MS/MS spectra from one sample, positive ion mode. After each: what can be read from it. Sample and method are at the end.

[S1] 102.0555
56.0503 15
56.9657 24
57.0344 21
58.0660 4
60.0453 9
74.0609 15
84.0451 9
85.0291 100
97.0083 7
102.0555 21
Fragment formulas: 85.0291 C4H5O2+, 57.0344 C3H5O+. Likely formula C4H7NO2 ([M+H]+, ion C4H8NO2+). Retention 27 s.
Chance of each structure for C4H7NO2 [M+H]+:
Acetoacetamide, CC(=O)CC(N)=O: 0.27
none of these: 0.73

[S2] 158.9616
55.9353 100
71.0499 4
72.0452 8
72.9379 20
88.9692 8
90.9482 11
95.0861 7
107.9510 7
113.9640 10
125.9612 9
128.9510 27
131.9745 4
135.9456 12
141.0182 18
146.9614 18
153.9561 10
Probably not a sample metabolite as such: iron adduct ion, FeC3H5NO3+. Retention 27 s.

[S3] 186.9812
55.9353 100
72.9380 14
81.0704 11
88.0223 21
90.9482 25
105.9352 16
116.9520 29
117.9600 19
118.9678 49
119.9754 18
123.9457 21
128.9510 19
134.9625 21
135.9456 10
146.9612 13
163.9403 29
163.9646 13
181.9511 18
Likely inorganic or metal-containing ion. Retention 27 s.

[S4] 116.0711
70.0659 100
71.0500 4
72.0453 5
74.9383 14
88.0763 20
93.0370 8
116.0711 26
Fragments: 88.0763 C4H10NO+, 72.0453 C3H6NO+, 71.0500 C4H7O+, 70.0659 C4H8N+. [M+H]+ of C5H9NO2, probably Proline, O=C(O)C1CCCN1. Retention 28 s.
Chance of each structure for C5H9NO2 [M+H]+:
Proline, O=C(O)C1CCCN1: 0.72
none of these: 0.28

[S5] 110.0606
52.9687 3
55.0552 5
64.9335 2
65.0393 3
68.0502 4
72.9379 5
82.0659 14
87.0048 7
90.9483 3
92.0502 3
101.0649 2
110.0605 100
Tentative composition C6H8NO+. This scan alone may not settle the call. Retention 28 s.

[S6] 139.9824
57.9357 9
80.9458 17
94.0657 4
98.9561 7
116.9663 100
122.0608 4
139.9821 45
Likely inorganic or metal-containing ion. Retention 29 s.

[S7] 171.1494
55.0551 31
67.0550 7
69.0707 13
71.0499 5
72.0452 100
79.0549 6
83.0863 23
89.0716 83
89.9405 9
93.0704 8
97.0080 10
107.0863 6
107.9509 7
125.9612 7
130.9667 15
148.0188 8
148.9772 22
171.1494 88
Fragment formulas: 89.0716 C3H9N2O+, 83.0863 C6H11+, 72.0452 C3H6NO+, 55.0551 C4H7+. Likely formula C9H18N2O ([M+H]+, ion C9H19N2O+). Retention 29 s.
Chance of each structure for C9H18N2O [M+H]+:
3-Cyclohexyl-1,1-dimethylurea, CN(C)C(=O)NC1CCCCC1: 0.37
none of these: 0.63

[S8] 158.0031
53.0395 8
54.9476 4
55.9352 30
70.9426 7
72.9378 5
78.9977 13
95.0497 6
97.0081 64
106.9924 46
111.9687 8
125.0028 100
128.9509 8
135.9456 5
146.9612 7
Low-mass fragments fit 53.0395 C4H5+. Retention 29 s.

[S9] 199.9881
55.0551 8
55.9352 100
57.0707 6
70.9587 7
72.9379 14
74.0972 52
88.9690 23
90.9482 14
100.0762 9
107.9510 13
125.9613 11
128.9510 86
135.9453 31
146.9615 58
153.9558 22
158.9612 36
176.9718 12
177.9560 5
Likely inorganic or metal-containing ion. Retention 29 s.

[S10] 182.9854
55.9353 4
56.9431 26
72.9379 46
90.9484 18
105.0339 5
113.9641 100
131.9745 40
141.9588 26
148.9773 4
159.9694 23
Likely inorganic or metal-containing ion. Retention 30 s.

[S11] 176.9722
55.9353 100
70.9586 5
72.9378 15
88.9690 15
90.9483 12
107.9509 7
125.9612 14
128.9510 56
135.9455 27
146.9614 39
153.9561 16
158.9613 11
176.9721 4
Likely inorganic or metal-containing ion. Retention 30 s.

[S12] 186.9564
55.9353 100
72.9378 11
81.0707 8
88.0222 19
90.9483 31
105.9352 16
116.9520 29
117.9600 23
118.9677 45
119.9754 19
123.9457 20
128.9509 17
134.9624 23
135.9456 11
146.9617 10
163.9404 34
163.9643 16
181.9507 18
Likely inorganic or metal-containing ion. Retention 30 s.

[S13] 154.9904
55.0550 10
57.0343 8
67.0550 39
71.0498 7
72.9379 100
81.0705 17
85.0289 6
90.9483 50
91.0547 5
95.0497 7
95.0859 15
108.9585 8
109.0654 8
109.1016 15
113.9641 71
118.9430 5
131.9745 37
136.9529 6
Probably not a sample metabolite as such: iron adduct ion, FeC4H7N2O+. Retention 31 s.

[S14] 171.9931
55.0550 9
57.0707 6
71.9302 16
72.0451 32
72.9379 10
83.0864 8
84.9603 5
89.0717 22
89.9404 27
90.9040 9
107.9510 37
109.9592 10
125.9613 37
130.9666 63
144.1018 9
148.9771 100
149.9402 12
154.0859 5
Likely inorganic or metal-containing ion. Retention 31 s.

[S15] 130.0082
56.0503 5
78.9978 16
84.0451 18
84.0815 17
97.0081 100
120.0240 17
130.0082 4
Probably not a sample metabolite as such: aluminium adduct ion, AlC3H5NO3+. Retention 32 s.

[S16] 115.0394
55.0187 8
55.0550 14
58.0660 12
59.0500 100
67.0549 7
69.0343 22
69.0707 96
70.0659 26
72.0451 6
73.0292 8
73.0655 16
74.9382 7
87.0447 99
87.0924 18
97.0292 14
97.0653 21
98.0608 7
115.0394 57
Neutral losses: H2O to 97.0292, CO to 87.0447, CH2O2 to 69.0343. Low-mass fragments fit 97.0292 C5H5O2+, 87.0447 C4H7O2+, 69.0343 C4H5O+, 59.0500 C3H7O+, 55.0550 C4H7+. Retention 32 s.

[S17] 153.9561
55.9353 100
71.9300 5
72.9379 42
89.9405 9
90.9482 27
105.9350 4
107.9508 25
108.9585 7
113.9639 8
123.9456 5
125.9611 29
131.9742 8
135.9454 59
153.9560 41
Likely inorganic or metal-containing ion. Retention 32 s.

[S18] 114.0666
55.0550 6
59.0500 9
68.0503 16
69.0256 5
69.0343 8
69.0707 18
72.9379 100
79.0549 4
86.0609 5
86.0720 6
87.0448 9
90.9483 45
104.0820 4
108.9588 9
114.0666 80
Peaks explained: 86.0720 C3H8N3+, 59.0500 C3H7O+. Tentative composition C4H8N3O+. Retention 32 s.

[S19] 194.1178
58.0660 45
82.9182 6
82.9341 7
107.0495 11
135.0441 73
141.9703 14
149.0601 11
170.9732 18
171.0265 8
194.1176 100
Fragment formulas: 149.0601 C9H9O2+, 135.0441 C8H7O2+, 107.0495 C7H7O+, 58.0660 C3H8N+. Tentatively (4-carboxyphenyl)methyl-trimethylazanium, C[N+](C)(C)Cc1ccc(C(=O)O)cc1 (C11H16NO2, [M]+). Retention 32 s.
Chance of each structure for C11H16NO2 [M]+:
(4-carboxyphenyl)methyl-trimethylazanium, C[N+](C)(C)Cc1ccc(C(=O)O)cc1: 0.54
(3-carboxyphenyl)methyl-trimethylazanium, C[N+](C)(C)Cc1cccc(C(=O)O)c1: 0.06
none of these: 0.40

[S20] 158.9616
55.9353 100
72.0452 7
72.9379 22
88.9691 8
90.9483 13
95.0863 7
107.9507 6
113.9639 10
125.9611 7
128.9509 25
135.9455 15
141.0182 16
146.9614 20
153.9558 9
Likely inorganic or metal-containing ion. Retention 33 s.

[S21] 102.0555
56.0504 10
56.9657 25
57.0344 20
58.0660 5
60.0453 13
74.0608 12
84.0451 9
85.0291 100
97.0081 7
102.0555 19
Main product ions: 85.0291 C4H5O2+, 74.0608 C3H8NO+, 60.0453 C2H6NO+, 57.0344 C3H5O+. Likely formula C4H7NO2 ([M+H]+, ion C4H8NO2+). Retention 33 s.
Chance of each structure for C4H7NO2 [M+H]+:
Acetoacetamide, CC(=O)CC(N)=O: 0.27
none of these: 0.73

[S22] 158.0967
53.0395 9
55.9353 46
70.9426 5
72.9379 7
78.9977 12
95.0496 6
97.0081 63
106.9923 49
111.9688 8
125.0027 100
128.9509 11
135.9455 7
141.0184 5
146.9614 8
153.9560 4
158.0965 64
Low-mass fragments fit 53.0395 C4H5+. Retention 33 s.

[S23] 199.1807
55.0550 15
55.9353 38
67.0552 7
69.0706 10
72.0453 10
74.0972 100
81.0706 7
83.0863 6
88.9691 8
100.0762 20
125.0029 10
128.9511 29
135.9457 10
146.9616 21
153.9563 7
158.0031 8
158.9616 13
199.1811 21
Fragment formulas: 100.0762 C5H10NO+, 74.0972 C4H12N+, 55.0550 C4H7+. Tentative composition C11H23N2O+. Retention 33 s.
Chance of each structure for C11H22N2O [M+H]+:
3-cyclohexyl-1,1-diethylurea, CCN(CC)C(=O)NC1CCCCC1: 0.35
none of these: 0.65

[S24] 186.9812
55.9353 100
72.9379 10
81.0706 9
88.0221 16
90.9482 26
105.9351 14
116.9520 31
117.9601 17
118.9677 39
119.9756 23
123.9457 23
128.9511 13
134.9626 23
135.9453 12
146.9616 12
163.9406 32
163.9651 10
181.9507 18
Likely inorganic or metal-containing ion. Retention 34 s.

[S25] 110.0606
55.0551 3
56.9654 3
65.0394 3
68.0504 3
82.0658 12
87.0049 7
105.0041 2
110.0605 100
Peaks explained: 82.0658 C5H8N+, 68.0504 C4H6N+, 55.0551 C4H7+. Likely formula C6H7NO ([M+H]+, ion C6H8NO+). Retention 35 s.

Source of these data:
Organism: Mus musculus domesticus
Acquired on: Q Exactive
Material: serum
Dataset: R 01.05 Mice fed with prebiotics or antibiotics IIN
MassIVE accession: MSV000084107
